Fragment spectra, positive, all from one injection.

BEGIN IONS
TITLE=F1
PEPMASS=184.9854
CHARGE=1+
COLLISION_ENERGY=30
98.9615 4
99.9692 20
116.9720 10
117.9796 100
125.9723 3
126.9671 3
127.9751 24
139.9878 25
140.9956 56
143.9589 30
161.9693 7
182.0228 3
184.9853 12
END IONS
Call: Likely inorganic or metal-containing ion. It comes off at 7.0 min.

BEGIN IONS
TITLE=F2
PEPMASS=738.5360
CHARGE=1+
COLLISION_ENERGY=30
81.0699 16 C6H9+
83.0855 3
87.0440 6 C4H7O2+
89.0597 38 C4H9O2+
95.0855 18 C7H11+
97.1010 3
107.0854 3
109.1011 10 C8H13+
121.1012 3
123.1169 6 C9H15+
133.0859 25 C6H13O3+
135.1167 2
137.1323 5 C10H17+
151.1481 3
177.1117 4 C8H17O4+
289.2522 6 C20H33O+
307.2630 100 C20H35O2+
308.2653 5
309.2790 3
311.2945 28 C20H39O2+
351.2886 4
433.2324 8
END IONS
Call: Tentatively CCCCCC=CCC=CCCCCCCCC(=O)OCCOCCOCCOCCOCCOCCOCCOCCOCCOCCO or a related isomer (C38H72O12, [M+NH4]+). Class: Fatty Acyls. It comes off at 7.0 min.
Ranked candidates for C38H72O12 [M+NH4]+: 68% CCCCCC=CCC=CCCCCCCCC(=O)OCCOCCOCCOCCOCCOCCOCCOCCOCCOCCO; 32% other

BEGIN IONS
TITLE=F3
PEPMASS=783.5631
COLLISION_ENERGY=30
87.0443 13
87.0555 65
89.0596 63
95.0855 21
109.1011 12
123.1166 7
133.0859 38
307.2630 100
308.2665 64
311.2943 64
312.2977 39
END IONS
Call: Tentative composition C40H80NO13+. What was isolated is the M+1 isotope of that ion. The spectrum may be mixed. It comes off at 7.0 min.

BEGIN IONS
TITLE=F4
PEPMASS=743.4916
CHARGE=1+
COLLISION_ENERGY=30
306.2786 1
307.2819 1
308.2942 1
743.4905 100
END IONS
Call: The ion is C38H72NaO12+. Another ion of the same compound would help confirm this. It comes off at 7.0 min.

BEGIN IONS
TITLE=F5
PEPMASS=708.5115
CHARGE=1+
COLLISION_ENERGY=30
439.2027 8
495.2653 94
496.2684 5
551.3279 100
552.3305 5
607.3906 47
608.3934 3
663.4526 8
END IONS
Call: Formula candidates: C44H71NO4P+ (84% of fragment height). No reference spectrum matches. It comes off at 7.0 min.

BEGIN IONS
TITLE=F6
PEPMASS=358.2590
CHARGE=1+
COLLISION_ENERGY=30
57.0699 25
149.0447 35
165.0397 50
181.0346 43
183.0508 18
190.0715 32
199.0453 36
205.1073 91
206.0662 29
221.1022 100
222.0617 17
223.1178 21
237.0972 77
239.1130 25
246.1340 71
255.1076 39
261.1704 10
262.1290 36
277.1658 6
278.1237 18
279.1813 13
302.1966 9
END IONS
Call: Fragments with one fitting formula: 149.0447 C5H9O5+, 57.0699 C4H9+. Formula: undetermined. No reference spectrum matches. It comes off at 7.0 min.

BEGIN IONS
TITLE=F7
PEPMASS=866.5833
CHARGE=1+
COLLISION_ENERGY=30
93.0699 4
95.0855 27 C7H11+
96.0887 6
99.0440 20 C5H7O2+
107.0856 4 C8H11+
109.1011 15 C8H13+
110.1046 4
111.0441 11 C6H7O2+
121.1012 5 C9H13+
123.1168 8 C9H15+
125.0597 6 C7H9O2+
131.0699 4
133.0859 29 C6H13O3+
134.0891 6
135.1167 4
137.0599 4
137.1330 4 C10H17+
155.0704 11 C8H11O3+
290.2562 4
307.2631 100 C20H35O2+
308.2664 91
309.2699 39
END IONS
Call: Tentative composition C44H84NO15+. It comes off at 7.0 min.

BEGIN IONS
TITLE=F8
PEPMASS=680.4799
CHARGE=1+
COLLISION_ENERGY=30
439.2022 9 C26H32O4P+
495.2656 88 C30H40O4P+
496.2717 3
551.3281 100 C34H48O4P+
552.3260 5
607.3912 39 C38H56O4P+ (loss of C4H11N)
608.3921 2
663.4532 6 C42H64O4P+ (loss of NH3)
END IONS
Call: Tentatively Tris(2,4-di-tert-butylphenyl)phosphate, CC(C)(C)c1ccc(OP(=O)(Oc2ccc(C(C)(C)C)cc2C(C)(C)C)Oc2ccc(C(C)(C)C)cc2C(C)(C)C)c(C(C)(C)C)c1 (C42H63O4P, [M+NH4]+). Class: Organic phosphoric acids and derivatives. It comes off at 7.0 min.
Ranked candidates for C42H63O4P [M+NH4]+: 63% Tris(2,4-di-tert-butylphenyl)phosphate, CC(C)(C)c1ccc(OP(=O)(Oc2ccc(C(C)(C)C)cc2C(C)(C)C)Oc2ccc(C(C)(C)C)cc2C(C)(C)C)c(C(C)(C)C)c1; 37% other

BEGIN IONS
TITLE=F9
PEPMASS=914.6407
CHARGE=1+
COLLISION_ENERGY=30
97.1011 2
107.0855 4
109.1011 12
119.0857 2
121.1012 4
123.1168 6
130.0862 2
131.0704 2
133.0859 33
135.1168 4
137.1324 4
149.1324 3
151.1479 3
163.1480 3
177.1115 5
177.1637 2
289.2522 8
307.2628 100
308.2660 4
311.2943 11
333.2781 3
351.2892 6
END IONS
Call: Fragments with one fitting formula: 133.0859 C6H13O3+, 123.1168 C9H15+, 109.1011 C8H13+. Often a marker: 133.0859 (polyethylene glycol unit); isomers are possible. Formula: undetermined. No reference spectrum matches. It comes off at 7.0 min.

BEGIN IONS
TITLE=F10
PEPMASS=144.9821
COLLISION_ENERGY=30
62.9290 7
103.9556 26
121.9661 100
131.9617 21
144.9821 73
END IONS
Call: Likely inorganic or metal-containing ion. It comes off at 7.0 min.

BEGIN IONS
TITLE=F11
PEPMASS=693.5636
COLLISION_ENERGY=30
77.0637 5
81.0698 1 C6H9+
87.0441 1 C4H7O2+
89.0597 3
95.0855 1 C7H11+
109.1009 1 C8H13+
115.0366 2 C3H8NaO3+
133.0859 2
282.2787 1
283.2826 1
307.2630 9 C20H35O2+
309.2767 1 C18H38NaO2+
311.2934 1 C20H39O2+
353.2662 6 C19H38NaO4+
363.2871 1 C21H40NaO3+
601.5168 2 C37H70NaO4+ (loss of C3H8O3)
693.5636 100 C40H78NaO7+ precursor
END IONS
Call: Tentative composition C40H78NaO7+. It comes off at 7.0 min.

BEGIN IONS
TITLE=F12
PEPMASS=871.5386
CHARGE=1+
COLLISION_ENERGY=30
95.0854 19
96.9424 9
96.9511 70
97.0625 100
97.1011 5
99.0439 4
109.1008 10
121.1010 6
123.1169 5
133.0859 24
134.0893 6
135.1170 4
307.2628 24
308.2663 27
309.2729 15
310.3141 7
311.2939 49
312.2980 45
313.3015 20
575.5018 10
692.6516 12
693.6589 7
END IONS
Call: Fragments with one fitting formula: 133.0859 C6H13O3+, 123.1169 C9H15+, 121.1010 C9H13+, 109.1008 C8H13+, 97.1011 C7H13+, 95.0854 C7H11+. Often a marker: 133.0859 (polyethylene glycol unit); isomers are possible. Formula: undetermined. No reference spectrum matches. It comes off at 7.0 min.

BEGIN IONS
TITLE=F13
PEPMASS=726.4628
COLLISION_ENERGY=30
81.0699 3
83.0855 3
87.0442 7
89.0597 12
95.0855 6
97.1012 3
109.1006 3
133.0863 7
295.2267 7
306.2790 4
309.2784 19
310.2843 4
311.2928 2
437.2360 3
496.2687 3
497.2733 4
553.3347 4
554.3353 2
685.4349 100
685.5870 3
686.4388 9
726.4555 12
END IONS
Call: Fragments with one fitting formula: 133.0863 C6H13O3+, 95.0855 C7H11+, 89.0597 C4H9O2+, 87.0442 C4H7O2+. Formula: undetermined. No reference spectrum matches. It comes off at 7.0 min.

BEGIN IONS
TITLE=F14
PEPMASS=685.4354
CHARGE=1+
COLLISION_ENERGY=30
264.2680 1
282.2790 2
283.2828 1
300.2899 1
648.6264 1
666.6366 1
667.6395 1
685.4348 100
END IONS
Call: The ion is C42H63NaO4P+. Another ion of the same compound would help confirm this. It comes off at 7.0 min.

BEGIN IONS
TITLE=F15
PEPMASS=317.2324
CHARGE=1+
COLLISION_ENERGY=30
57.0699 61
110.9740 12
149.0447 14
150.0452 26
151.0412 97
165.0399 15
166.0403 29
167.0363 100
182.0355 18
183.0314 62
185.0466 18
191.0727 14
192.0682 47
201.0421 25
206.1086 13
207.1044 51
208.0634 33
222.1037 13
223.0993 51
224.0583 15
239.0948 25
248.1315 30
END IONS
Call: Fragments with one fitting formula: 149.0447 C5H9O5+, 57.0699 C4H9+. Formula: undetermined. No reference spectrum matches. It comes off at 7.0 min.

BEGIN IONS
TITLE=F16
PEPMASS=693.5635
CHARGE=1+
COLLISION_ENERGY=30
81.0698 15 C6H9+
83.0853 3
87.0440 5 C4H7O2+
89.0596 33
95.0854 16 C7H11+
109.1011 9 C8H13+
115.0364 3
123.1168 5 C9H15+
133.0859 20
137.1324 4
151.1480 3
177.1122 3
289.2527 5 C20H33O+
307.2629 100 C20H35O2+
308.2658 5
311.2940 11 C20H39O2+
351.2893 4
353.2663 8 C19H38NaO4+
354.2693 4
495.2669 5
551.3273 5
693.5631 39 C40H78NaO7+ precursor
END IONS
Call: Tentative composition C40H78NaO7+. It comes off at 7.0 min.

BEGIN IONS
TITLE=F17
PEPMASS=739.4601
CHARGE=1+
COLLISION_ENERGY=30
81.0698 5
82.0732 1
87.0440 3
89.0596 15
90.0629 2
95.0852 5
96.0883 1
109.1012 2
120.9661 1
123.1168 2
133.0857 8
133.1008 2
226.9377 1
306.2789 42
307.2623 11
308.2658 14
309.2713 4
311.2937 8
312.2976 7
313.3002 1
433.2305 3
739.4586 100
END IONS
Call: Fragments with one fitting formula: 133.1008 C10H13+, 133.0857 C6H13O3+, 123.1168 C9H15+, 109.1012 C8H13+, 95.0852 C7H11+, 89.0596 C4H9O2+, 87.0440 C4H7O2+, 81.0698 C6H9+. Often a marker: 133.0857 (polyethylene glycol unit), 89.0596 (polyethylene glycol unit); isomers are possible. Formula: undetermined. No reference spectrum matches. It comes off at 7.0 min.

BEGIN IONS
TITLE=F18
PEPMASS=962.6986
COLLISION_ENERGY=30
107.0716 5
133.0858 11 C6H13O3+
311.2942 100 C20H39O2+
312.2979 4
END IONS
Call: C48H100NO17+; most likely C48H96O17 as [M+NH4]+. No structure assigned. It comes off at 7.0 min.
Ranked candidates for C48H96O17 [M+NH4]+: 16% CCCCCCCCCCCCCCCCCC(=O)OCCOCCOCCOCCOCCOCCOCCOCCOCCOCCOCCOCCOCCOCCOCCO (in silico); 84% other

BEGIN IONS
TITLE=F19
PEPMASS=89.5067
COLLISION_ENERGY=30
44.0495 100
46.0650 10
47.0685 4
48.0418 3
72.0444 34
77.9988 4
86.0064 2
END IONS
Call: Formula: undetermined. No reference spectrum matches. It comes off at 7.0 min.

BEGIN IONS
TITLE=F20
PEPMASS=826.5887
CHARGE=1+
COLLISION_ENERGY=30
87.0440 13 C4H7O2+
89.0596 76 C4H9O2+
90.0630 6
91.9476 27
93.0700 4 C7H9+
95.0855 31 C7H11+
99.0439 4 C5H7O2+
109.1011 17 C8H13+
121.1010 5 C9H13+
123.1168 8 C9H15+
133.0859 46 C6H13O3+
134.0894 5
135.1165 4 C10H15+
137.1327 6 C10H17+
165.1134 11
177.1117 6 C8H17O4+
184.0736 5
289.2521 6 C20H33O+
307.2629 100 C20H35O2+
308.2663 57
311.2942 51 C20H39O2+
312.2974 25
END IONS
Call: C42H84NO14+; most likely C42H80O14 as [M+NH4]+. No structure assigned. A better scan would help confirm this. It comes off at 7.0 min.
Ranked candidates for C42H80O14 [M+NH4]+: 13% CCCCCC=CCC=CCCCCCCCC(=O)OCCOCCOCCOCCOCCOCCOCCOCCOCCOCCOCCOCCO (in silico); 87% other

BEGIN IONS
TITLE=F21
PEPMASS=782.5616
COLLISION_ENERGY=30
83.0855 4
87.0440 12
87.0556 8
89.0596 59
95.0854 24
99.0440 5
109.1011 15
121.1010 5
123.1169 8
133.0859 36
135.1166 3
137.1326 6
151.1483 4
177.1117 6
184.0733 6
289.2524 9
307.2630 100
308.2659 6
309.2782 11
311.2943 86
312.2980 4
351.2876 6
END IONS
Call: Fragments with one fitting formula: 137.1326 C10H17+, 133.0859 C6H13O3+, 123.1169 C9H15+, 109.1011 C8H13+, 99.0440 C5H7O2+, 95.0854 C7H11+, 89.0596 C4H9O2+, 87.0556 C3H7N2O+, 87.0440 C4H7O2+. Often a marker: 133.0859 (polyethylene glycol unit), 89.0596 (polyethylene glycol unit); isomers are possible. Formula: undetermined. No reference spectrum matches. It comes off at 7.0 min.

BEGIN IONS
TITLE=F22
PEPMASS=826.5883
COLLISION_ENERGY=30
87.0440 8 C4H7O2+
89.0596 43 C4H9O2+
91.9475 6
93.0699 2
95.0855 15 C7H11+
99.0438 3
107.0856 2
109.1011 9 C8H13+
111.0441 2
121.1012 3
123.1168 4 C9H15+
133.0859 29 C6H13O3+
135.1164 3
137.1324 3
151.1483 2
177.1117 4 C8H17O4+
184.0729 4
289.2522 4 C20H33O+
307.2630 100 C20H35O2+
308.2672 3
311.2943 70 C20H39O2+
351.2887 2
END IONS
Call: C42H84NO14+; most likely C42H80O14 as [M+NH4]+. No structure assigned. A better scan would help confirm this. It comes off at 7.0 min.
Ranked candidates for C42H80O14 [M+NH4]+: 13% CCCCCC=CCC=CCCCCCCCC(=O)OCCOCCOCCOCCOCCOCCOCCOCCOCCOCCOCCOCCO (in silico); 87% other

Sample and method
Organism: Lacticaseibacillus casei
Instrument: Thermo Orbitrap Exploris 120
Material: bacterial cells
Medium: MRS
Time: 2 hours
Dose: 1.5 mM
Genotype: evolved strain
Treatment: hydrogen peroxide oxidative stress
Method: positive ion mode, reversed phase
Study: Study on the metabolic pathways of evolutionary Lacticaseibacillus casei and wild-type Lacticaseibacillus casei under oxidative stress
